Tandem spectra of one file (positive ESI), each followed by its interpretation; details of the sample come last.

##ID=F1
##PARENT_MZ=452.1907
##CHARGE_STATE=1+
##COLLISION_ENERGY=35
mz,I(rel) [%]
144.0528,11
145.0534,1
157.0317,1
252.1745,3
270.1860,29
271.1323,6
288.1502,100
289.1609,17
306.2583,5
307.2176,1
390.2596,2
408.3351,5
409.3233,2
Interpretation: Ranked ion formulas (unconfirmed): C24H29F2KN3O+ 0.17. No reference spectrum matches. Eluted at 39.8 min.

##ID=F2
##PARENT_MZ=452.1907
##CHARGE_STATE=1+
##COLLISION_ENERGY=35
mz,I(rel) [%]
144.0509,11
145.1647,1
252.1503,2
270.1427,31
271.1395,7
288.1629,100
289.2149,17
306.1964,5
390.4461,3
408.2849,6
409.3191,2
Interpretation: Formula: undetermined. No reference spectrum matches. Eluted at 39.8 min.

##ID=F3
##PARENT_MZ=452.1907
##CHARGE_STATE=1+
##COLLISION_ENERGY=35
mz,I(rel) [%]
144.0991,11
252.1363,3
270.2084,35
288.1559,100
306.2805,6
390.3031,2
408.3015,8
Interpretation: Formula: undetermined. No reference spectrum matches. Eluted at 39.9 min.

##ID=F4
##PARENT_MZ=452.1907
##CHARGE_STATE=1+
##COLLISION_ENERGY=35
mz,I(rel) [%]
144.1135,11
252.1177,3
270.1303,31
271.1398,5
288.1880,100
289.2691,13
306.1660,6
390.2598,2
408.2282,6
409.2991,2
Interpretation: Formula: undetermined. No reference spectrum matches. Eluted at 39.9 min.

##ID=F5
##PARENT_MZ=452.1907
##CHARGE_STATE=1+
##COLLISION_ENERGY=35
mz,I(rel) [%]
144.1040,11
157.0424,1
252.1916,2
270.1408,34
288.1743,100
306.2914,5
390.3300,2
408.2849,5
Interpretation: Ranked ion formulas (unconfirmed): C22H30NO9+ 0.49. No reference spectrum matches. Eluted at 39.9 min.

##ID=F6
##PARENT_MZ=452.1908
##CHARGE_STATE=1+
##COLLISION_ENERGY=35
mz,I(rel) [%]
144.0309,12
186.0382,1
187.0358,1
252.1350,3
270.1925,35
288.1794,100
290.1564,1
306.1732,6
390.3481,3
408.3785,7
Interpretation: Formula: undetermined. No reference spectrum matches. Eluted at 40.0 min.

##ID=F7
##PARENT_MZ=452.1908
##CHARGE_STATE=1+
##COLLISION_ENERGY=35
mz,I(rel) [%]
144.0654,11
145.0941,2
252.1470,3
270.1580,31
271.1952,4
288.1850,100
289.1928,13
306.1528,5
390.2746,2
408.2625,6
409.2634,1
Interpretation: Low-mass fragments fit 144.0654 C6H10NO3+. Formula: undetermined. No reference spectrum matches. Eluted at 40.0 min.

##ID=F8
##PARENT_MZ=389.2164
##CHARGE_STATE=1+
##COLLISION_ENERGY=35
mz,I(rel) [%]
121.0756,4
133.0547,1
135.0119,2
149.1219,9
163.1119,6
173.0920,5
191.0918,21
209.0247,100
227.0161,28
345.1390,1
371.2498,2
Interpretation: Low-mass fragments fit 173.0920 C7H13N2O3+, 163.1119 C11H15O+. Formula: undetermined. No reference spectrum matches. Eluted at 40.1 min.

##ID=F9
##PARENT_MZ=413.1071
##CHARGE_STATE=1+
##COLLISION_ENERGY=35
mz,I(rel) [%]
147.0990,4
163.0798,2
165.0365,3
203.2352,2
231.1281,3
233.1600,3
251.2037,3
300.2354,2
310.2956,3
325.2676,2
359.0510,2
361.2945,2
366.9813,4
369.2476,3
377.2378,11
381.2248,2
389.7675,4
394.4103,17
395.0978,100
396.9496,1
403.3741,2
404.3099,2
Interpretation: Precursor loses H2O to 395.0978. Ranked ion formulas (unconfirmed): C18H21O11+ 0.72. Top candidate: [M+H]+ of C18H20O11. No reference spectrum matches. Eluted at 40.9 min.

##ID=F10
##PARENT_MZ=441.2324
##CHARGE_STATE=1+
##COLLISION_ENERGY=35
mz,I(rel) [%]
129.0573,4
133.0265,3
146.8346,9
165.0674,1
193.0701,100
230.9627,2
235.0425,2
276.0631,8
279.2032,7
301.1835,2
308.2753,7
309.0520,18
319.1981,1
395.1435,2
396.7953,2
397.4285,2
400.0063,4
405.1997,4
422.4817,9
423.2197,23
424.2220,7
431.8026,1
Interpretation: Ranked ion formulas (unconfirmed): C18H34N4NaO7+ 0.18. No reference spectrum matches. Eluted at 41.2 min.

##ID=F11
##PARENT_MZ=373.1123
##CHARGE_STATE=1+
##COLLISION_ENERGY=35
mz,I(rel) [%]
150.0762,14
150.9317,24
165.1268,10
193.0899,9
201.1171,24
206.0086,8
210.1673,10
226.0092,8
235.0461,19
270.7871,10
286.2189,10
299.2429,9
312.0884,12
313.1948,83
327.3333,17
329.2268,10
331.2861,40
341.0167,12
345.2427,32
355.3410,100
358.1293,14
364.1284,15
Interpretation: Low-mass fragments fit 150.0762 C5H12NO4+. Formula: undetermined. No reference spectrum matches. Eluted at 41.3 min.

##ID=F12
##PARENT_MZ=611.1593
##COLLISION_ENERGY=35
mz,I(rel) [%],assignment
287.0622,100,C8H15O11+
329.1623,2,
353.1547,2,
413.1349,1,
417.0380,2,
431.1634,4,
435.1282,2,
449.0953,34,
491.1353,1,
592.2276,2,
593.2070,1,
Interpretation: Tentative composition C27H31O16+. A better scan would help confirm this. Eluted at 41.3 min.

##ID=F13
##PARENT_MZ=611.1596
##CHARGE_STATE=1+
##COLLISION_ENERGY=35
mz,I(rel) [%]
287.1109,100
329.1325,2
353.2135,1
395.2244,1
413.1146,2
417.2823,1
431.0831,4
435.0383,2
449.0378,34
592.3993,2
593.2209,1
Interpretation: Tentative composition C27H31O16+. A better scan would help confirm this. Eluted at 41.4 min.

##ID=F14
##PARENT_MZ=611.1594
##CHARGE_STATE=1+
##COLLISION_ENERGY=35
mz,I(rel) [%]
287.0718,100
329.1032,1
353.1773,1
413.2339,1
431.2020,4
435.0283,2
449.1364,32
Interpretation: Tentative composition C27H31O16+. A better scan would help confirm this. Eluted at 41.4 min.

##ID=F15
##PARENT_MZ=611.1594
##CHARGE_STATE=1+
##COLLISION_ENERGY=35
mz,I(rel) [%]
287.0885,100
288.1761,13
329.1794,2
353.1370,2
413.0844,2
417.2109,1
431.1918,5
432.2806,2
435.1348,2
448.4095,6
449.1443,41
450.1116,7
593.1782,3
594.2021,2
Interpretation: Tentative composition C27H31O16+. A better scan would help confirm this. Some main peaks are unassigned, so the spectrum may be mixed. Eluted at 41.4 min.

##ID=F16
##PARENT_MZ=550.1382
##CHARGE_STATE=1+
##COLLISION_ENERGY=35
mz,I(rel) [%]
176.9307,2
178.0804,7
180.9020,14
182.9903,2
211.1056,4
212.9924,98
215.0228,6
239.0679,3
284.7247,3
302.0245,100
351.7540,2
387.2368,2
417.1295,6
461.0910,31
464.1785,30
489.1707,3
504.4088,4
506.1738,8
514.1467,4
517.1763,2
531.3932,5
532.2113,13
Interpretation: Ranked ion formulas (unconfirmed): C29H23F3N3O3S+ 0.36. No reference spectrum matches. Eluted at 41.5 min.

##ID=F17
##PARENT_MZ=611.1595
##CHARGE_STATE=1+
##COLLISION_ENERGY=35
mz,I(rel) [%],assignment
287.0695,100,C19H11O3+
288.1503,10,C21H20O+•
329.2416,3,
395.0683,1,
413.1365,1,
431.0811,5,C17H19O13+
434.9465,2,
448.5113,4,
449.1619,41,
450.1960,7,
593.2821,3,
594.2465,2,
Interpretation: Tentative composition C27H31O16+. A better scan would help confirm this. Eluted at 41.5 min.

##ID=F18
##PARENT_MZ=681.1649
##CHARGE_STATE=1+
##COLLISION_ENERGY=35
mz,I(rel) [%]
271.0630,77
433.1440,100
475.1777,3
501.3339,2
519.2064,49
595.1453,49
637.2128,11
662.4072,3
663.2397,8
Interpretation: Tentative composition C30H33O18+. Eluted at 41.5 min.

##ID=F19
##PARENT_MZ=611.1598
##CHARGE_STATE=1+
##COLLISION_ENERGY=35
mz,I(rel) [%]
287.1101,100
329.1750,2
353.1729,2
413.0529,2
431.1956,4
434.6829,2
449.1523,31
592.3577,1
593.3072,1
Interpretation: Tentative composition C27H31O16+. A better scan would help confirm this. Eluted at 41.5 min.

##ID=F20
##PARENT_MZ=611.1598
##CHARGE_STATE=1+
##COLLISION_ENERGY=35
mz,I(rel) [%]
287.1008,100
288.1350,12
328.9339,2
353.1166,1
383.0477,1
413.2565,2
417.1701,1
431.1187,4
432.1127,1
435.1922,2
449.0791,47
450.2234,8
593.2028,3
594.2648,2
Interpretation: Tentative composition C27H31O16+. A better scan would help confirm this. Some main peaks are unassigned, so the spectrum may be mixed. Eluted at 41.5 min.

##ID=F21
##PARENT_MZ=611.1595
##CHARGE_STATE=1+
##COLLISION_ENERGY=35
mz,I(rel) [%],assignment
287.1064,100,C20H15O2+
329.1433,2,
353.2776,1,
383.1445,1,
417.1479,1,
431.1712,4,
435.2115,1,
449.1555,34,
517.5585,1,
592.1213,1,
593.2921,1,
Interpretation: Tentative composition C27H31O16+. A better scan would help confirm this. Eluted at 41.5 min.

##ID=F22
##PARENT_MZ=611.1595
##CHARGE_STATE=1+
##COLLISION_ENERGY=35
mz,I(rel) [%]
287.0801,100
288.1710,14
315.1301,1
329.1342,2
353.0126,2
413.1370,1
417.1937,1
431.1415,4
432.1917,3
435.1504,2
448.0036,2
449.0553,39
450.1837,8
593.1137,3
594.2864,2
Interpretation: Tentative composition C27H31O16+. A better scan would help confirm this. Some main peaks are unassigned, so the spectrum may be mixed. Eluted at 41.5 min.

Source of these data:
Listed for the study as a whole: Petroselinum crispum, blank sample
Instrument: LTQ-FT (Thermo Fisher Scientific)
Run details: cultivar: Paramount; treatment: cultivation shelf grown, 34S labeled; organism: Petroselinum crispum
Title: LC-MS analysis of parsley
